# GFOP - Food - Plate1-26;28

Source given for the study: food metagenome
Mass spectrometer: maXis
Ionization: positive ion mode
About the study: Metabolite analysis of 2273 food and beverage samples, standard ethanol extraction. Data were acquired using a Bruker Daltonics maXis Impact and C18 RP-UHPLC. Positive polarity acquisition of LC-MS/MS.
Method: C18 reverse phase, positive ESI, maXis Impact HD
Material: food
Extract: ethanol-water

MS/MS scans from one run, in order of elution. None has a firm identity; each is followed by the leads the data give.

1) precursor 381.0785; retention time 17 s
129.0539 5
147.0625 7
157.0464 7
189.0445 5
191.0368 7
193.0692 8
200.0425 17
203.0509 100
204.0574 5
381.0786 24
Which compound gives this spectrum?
The ion is C15H18NaO10+. This scan alone may not settle the call. Confidence 0.92.
Peak formulas, by exact mass: 381.0786 C15H18NaO10+ precursor; 193.0692 C7H13O6+ (loss of C8H5NaO4); 147.0625 C6H11O4+; 129.0539 C6H9O3+

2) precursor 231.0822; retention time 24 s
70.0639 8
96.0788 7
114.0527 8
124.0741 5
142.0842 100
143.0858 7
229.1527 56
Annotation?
Tentative composition C8H16NaO6+. This ion alone may not settle the call.

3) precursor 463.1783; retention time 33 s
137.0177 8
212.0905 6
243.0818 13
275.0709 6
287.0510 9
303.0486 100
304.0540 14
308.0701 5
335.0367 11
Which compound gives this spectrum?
Tentative composition C19H28N4NaO8+. This ion alone may not settle the call. Confidence 0.78.
Peak formulas, by exact mass: 212.0905 C10H14NO4+; 137.0177 C2H5N2O5+

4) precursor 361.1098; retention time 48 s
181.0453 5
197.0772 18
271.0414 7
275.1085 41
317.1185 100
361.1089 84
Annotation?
Likely formula C13H22O10 ([M+Na]+, ion C13H22NaO10+). This scan alone may not settle the call. Confidence 0.91.
Peak formulas, by exact mass: 361.1089 C13H22NaO10+ precursor; 317.1185 C12H22NaO8+ (loss of CO2); 275.1085 C10H20NaO7+ (loss of C3H2O3); 181.0453 C7H10NaO4+ (loss of C6H12O6)

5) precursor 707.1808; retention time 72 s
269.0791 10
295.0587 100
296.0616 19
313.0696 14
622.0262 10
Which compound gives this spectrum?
Tentatively O=C(OC1CC(O)(C(=O)O)CC(O)C1O)C1=Cc2cc(O)c(O)cc2C(c2ccc(O)c(O)c2)C1C(=O)OC1CC(O)(C(=O)O)CC(O)C1O or a related isomer (C32H34O18, [M+H]+). Likely class: Aryltetralin lignans. Confidence 0.52.
Candidates for C32H34O18 [M+H]+, with the chance of each: O=C(OC1CC(O)(C(=O)O)CC(O)C1O)C1=Cc2cc(O)c(O)cc2C(c2ccc(O)c(O)c2)C1C(=O)OC1CC(O)(C(=O)O)CC(O)C1O: 0.32; O=C(C=Cc1cc(O)c2c(c1)C(c1ccc(O)c(O)c1)C(C(=O)OC1CC(O)(C(=O)O)CC(O)C1O)O2)OC1CC(O)(C(=O)O)CC(O)C1O: 0.04; O=C(C=Cc1ccc(O)c2c1C(C(=O)OC1CC(O)(C(=O)O)CC(O)C1O)C(c1ccc(O)c(O)c1)O2)OC1CC(O)(C(=O)O)CC(O)C1O: 0.04; O=C(C=Cc1cc(O)c2c(c1)C(C(=O)OC1CC(O)(C(=O)O)CC(O)C1O)C(c1ccc(O)c(O)c1)O2)OC1CC(O)(C(=O)O)CC(O)C1O: 0.03; none of these: 0.57
Peak formulas, by exact mass: 313.0696 C17H13O6+; 295.0587 C17H11O5+; 269.0791 C16H13O4+

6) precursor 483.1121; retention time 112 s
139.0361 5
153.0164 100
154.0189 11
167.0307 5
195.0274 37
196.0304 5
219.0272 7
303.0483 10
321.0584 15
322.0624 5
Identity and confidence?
Tentatively O=C1c2c(O)cc(O)cc2OC(c2cc(O)c(O)c(OC3OC(CO)C(O)C(O)C3O)c2)C1O or a related isomer (C21H22O13, [M+H]+). Likely class: Flavonoids. Confidence 0.50.
Peak formulas, by exact mass: 321.0584 C15H13O8+ (loss of C6H10O5); 303.0483 C15H11O7+ (loss of C6H12O6); 219.0272 C11H7O5+; 195.0274 C9H7O5+; 167.0307 C8H7O4+; 153.0164 C7H5O4+; 139.0361 C7H7O3+

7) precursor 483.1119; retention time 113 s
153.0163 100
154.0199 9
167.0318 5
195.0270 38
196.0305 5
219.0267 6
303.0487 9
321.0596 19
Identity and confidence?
Tentatively O=C1c2c(O)cc(O)cc2OC(c2cc(O)c(O)c(OC3OC(CO)C(O)C(O)C3O)c2)C1O or a related isomer (C21H22O13, [M+H]+). Likely class: Flavonoids. Confidence 0.50.
Peak formulas, by exact mass: 321.0596 C15H13O8+ (loss of C6H10O5); 303.0487 C15H11O7+ (loss of C6H12O6); 219.0267 C11H7O5+; 195.0270 C9H7O5+; 167.0318 C8H7O4+; 153.0163 C7H5O4+

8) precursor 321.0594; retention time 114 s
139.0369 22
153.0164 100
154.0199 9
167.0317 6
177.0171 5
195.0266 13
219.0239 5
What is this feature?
Tentatively Dihydromyricetin, O=C1c2c(O)cc(O)cc2OC(c2cc(O)c(O)c(O)c2)C1O or a related isomer (C15H12O8, [M+H]+). Confidence 0.57.
Candidates for C15H12O8 [M+H]+, with the chance of each: Dihydromyricetin, O=C1c2c(O)cc(O)cc2OC(c2cc(O)c(O)c(O)c2)C1O: 0.30; O=C(CC(=O)c1c(O)cc(O)cc1O)c1cc(O)c(O)c(O)c1 (in silico): 0.10; O=C1c2c(O)cc(O)cc2OC(c2c(O)cc(O)cc2O)C1O: 0.05; none of these: 0.55
Peak formulas, by exact mass: 195.0266 C9H7O5+ (loss of C6H6O3); 177.0171 C9H5O4+ (loss of C6H8O4); 167.0317 C8H7O4+ (loss of C7H6O4); 153.0164 C7H5O4+ (loss of C8H8O4); 139.0369 C7H7O3+ (loss of C8H6O5)

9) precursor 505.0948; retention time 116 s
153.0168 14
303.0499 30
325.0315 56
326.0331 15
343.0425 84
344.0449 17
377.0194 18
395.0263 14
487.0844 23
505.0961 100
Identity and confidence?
Likely formula C21H22O13 ([M+Na]+, ion C21H22NaO13+). Confidence 0.72.
Peak formulas, by exact mass: 505.0961 C21H22NaO13+ precursor; 487.0844 C21H20NaO12+ (loss of H2O); 325.0315 C15H10NaO7+ (loss of C6H12O6); 153.0168 C7H5O4+

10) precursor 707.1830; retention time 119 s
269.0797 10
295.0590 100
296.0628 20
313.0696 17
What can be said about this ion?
Tentatively O=C(OC1CC(O)(C(=O)O)CC(O)C1O)C1=Cc2cc(O)c(O)cc2C(c2ccc(O)c(O)c2)C1C(=O)OC1CC(O)(C(=O)O)CC(O)C1O or a related isomer (C32H34O18, [M+H]+). Likely class: Aryltetralin lignans. Confidence 0.52.
Candidates for C32H34O18 [M+H]+, with the chance of each: O=C(OC1CC(O)(C(=O)O)CC(O)C1O)C1=Cc2cc(O)c(O)cc2C(c2ccc(O)c(O)c2)C1C(=O)OC1CC(O)(C(=O)O)CC(O)C1O: 0.32; O=C(C=Cc1cc(O)c2c(c1)C(c1ccc(O)c(O)c1)C(C(=O)OC1CC(O)(C(=O)O)CC(O)C1O)O2)OC1CC(O)(C(=O)O)CC(O)C1O: 0.04; O=C(C=Cc1ccc(O)c2c1C(C(=O)OC1CC(O)(C(=O)O)CC(O)C1O)C(c1ccc(O)c(O)c1)O2)OC1CC(O)(C(=O)O)CC(O)C1O: 0.04; O=C(C=Cc1cc(O)c2c(c1)C(C(=O)OC1CC(O)(C(=O)O)CC(O)C1O)C(c1ccc(O)c(O)c1)O2)OC1CC(O)(C(=O)O)CC(O)C1O: 0.03; none of these: 0.57
Peak formulas, by exact mass: 313.0696 C17H13O6+; 295.0590 C17H11O5+; 269.0797 C16H13O4+

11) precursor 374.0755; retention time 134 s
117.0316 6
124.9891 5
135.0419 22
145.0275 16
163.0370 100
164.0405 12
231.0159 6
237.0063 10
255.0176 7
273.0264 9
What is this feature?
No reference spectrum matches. No formula scored well.

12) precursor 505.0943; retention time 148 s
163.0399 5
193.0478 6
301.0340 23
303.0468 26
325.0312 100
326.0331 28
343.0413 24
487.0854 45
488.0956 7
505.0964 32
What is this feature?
Likely formula C21H22O13 ([M+Na]+, ion C21H22NaO13+). Confidence 0.74.
Peak formulas, by exact mass: 325.0312 C15H10NaO7+ (loss of C6H12O6); 193.0478 C10H9O4+

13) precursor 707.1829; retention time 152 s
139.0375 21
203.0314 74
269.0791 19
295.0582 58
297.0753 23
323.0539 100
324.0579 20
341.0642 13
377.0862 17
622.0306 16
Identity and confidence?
Likely formula C32H34O18 ([M+H]+, ion C32H35O18+). Confidence 0.90.
Candidates for C32H34O18 [M+H]+, with the chance of each: O=C(OC1CC(O)(C(=O)O)CC(O)C1O)C1=Cc2cc(O)c(O)cc2C(c2ccc(O)c(O)c2)C1C(=O)OC1CC(O)(C(=O)O)CC(O)C1O: 0.38; O=C(C=Cc1ccc(O)c2c1C(C(=O)OC1CC(O)(C(=O)O)CC(O)C1O)C(c1ccc(O)c(O)c1)O2)OC1CC(O)(C(=O)O)CC(O)C1O: 0.12; O=C(C=Cc1cc(O)c2c(c1)C(c1ccc(O)c(O)c1)C(C(=O)OC1CC(O)(C(=O)O)CC(O)C1O)O2)OC1CC(O)(C(=O)O)CC(O)C1O: 0.09; O=C(C=Cc1cc(O)c2c(c1)C(C(=O)OC1CC(O)(C(=O)O)CC(O)C1O)C(c1ccc(O)c(O)c1)O2)OC1CC(O)(C(=O)O)CC(O)C1O: 0.05; none of these: 0.36
Peak formulas, by exact mass: 341.0642 C18H13O7+; 323.0539 C18H11O6+; 295.0582 C17H11O5+; 269.0791 C16H13O4+; 203.0314 C11H7O4+; 139.0375 C7H7O3+

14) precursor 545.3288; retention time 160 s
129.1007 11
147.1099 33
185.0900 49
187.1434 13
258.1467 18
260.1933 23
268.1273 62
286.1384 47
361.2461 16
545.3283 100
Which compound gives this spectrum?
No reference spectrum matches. No formula scored well. By mass alone: 147.1099 C6H15N2O2+.

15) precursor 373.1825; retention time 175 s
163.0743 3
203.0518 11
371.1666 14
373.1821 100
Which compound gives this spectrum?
Likely formula C16H30O8 ([M+Na]+, ion C16H30NaO8+). Likely class: Fatty Acyls. This scan alone may not settle the call. Confidence 0.92.
Peak formulas, by exact mass: 373.1821 C16H30NaO8+ precursor; 163.0743 C10H11O2+

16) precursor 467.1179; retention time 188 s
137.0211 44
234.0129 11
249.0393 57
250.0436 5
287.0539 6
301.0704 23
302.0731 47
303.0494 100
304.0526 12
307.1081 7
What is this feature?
Tentative composition C21H23O12+. Confidence 0.59.
Peak formulas, by exact mass: 287.0539 C15H11O6+ (loss of C6H12O6); 249.0393 C12H9O6+; 137.0211 C7H5O3+

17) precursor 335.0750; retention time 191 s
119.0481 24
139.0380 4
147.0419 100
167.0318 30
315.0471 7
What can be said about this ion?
Tentative composition C16H15O8+. Confidence 0.72.
Candidates for C16H14O8 [M+H]+, with the chance of each: COC(=O)C(OC(=O)C=Cc1ccc(O)cc1)C1CC(=O)OC1=O: 0.11; none of these: 0.89
Peak formulas, by exact mass: 167.0318 C8H7O4+ (loss of C8H8O4); 147.0419 C9H7O2+ (loss of C7H8O6); 139.0380 C7H7O3+ (loss of C9H8O5); 119.0481 C8H7O+

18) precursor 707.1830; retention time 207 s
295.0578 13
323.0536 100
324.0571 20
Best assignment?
Tentative composition C32H35O18+. Confidence 0.80.
Peak formulas, by exact mass: 323.0536 C18H11O6+; 295.0578 C17H11O5+

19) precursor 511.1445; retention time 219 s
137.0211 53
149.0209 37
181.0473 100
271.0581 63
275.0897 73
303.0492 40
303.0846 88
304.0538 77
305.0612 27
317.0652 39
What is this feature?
Tentative composition C23H27O13+. Confidence 0.77.
Candidates for C23H26O13 [M+H]+, with the chance of each: COc1cc(C(=O)C(=Cc2c(O)cc(O)cc2O)OC2OC(CO)C(O)C(O)C2O)cc(OC)c1O: 0.08; COc1cc(C2Oc3cc(O)cc(OC)c3C(=O)C2OC2OC(CO)C(O)C(O)C2O)cc(O)c1O: 0.06; none of these: 0.86
Peak formulas, by exact mass: 305.0612 C15H13O7+; 303.0846 C16H15O6+; 303.0492 C15H11O7+; 275.0897 C15H15O5+; 271.0581 C15H11O5+; 181.0473 C9H9O4+; 149.0209 C8H5O3+; 137.0211 C7H5O3+

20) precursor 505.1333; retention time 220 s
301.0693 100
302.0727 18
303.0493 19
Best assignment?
Likely formula C24H24O12 ([M+H]+, ion C24H25O12+). Likely class: Flavonoids. Confidence 0.71.
Peak formulas, by exact mass: 303.0493 C15H11O7+; 301.0693 C16H13O6+

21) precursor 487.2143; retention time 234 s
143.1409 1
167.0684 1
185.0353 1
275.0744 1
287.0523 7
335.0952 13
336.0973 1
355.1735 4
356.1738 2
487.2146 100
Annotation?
Likely formula C21H36O11 ([M+Na]+, ion C21H36NaO11+). Confidence 0.90.
Peak formulas, by exact mass: 487.2146 C21H36NaO11+ precursor; 355.1735 C18H27O7+ (loss of C3H9NaO4); 275.0744 C11H15O8+; 167.0684 C9H11O3+; 143.1409 C9H19O+

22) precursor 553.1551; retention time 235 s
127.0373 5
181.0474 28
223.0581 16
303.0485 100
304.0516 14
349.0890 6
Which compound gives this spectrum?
Likely formula C25H28O14 ([M+H]+, ion C25H29O14+). This scan alone may not settle the call. Confidence 0.90.
Peak formulas, by exact mass: 349.0890 C17H17O8+; 303.0485 C15H11O7+; 223.0581 C11H11O5+; 181.0474 C9H9O4+; 127.0373 C6H7O3+

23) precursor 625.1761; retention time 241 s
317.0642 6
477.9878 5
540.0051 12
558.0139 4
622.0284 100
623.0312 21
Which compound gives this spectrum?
The ion is C28H33O16+. Much of the strong signal is not assigned to this ion.

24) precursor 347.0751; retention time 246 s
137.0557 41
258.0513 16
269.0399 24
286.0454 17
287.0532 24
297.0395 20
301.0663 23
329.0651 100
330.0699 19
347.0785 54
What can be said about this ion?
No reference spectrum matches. Ranked ion formulas (unconfirmed): C18H11N4O4+ (score 0.41, explains 96%). Losses from the precursor: H2O to 329.0651, CH2O2 to 301.0663, C2H4O2 to 287.0532.

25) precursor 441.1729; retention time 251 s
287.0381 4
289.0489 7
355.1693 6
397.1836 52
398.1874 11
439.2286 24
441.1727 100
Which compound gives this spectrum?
Likely formula C19H30O10 ([M+Na]+, ion C19H30NaO10+). Confidence 0.89.
Peak formulas, by exact mass: 441.1727 C19H30NaO10+ precursor; 397.1836 C18H30NaO8+ (loss of CO2); 355.1693 C16H28NaO7+ (loss of C3H2O3); 289.0489 C9H14NaO9+ (loss of C10H16O); 287.0381 C11H11O9+ (loss of C8H19NaO)

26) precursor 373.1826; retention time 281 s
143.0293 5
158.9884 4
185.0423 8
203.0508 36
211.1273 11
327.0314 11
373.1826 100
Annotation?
Tentative composition C16H30NaO8+. Confidence 0.66.
Peak formulas, by exact mass: 373.1826 C16H30NaO8+ precursor; 211.1273 C10H20NaO3+ (loss of C6H10O5); 158.9884 C3H4NaO6+; 143.0293 C4H8NaO4+

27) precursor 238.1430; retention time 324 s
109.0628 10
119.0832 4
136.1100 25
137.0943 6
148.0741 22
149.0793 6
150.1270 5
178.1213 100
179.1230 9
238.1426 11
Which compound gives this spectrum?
Likely formula C13H19NO3 ([M+H]+, ion C13H20NO3+). Confidence 0.85.
Peak formulas, by exact mass: 238.1426 C13H20NO3+ precursor; 178.1213 C11H16NO+ (loss of C2H4O2); 150.1270 C10H16N+ (loss of C3H4O3); 148.0741 C9H10NO+ (loss of C4H10O2); 137.0943 C9H13O+ (loss of C4H7NO2); 136.1100 C9H14N+ (loss of C4H6O3); 119.0832 C9H11+ (loss of C4H9NO3); 109.0628 C7H9O+ (loss of C6H11NO2)

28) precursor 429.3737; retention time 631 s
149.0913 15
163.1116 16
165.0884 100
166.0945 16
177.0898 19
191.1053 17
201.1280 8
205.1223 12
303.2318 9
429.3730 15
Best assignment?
Tentative composition C29H49O2+. Confidence 0.76.
Peak formulas, by exact mass: 429.3730 C29H49O2+ precursor; 303.2318 C20H31O2+ (loss of C9H18); 205.1223 C13H17O2+; 191.1053 C12H15O2+; 177.0898 C11H13O2+; 165.0884 C10H13O2+; 163.1116 C11H15O+

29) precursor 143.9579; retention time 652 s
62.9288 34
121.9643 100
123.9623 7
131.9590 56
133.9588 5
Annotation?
Reads as inorganic or metal-containing ion. Confidence 0.80.

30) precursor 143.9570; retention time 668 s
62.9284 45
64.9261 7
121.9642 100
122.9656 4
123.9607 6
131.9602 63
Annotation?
Reads as inorganic or metal-containing ion. Confidence 0.80.
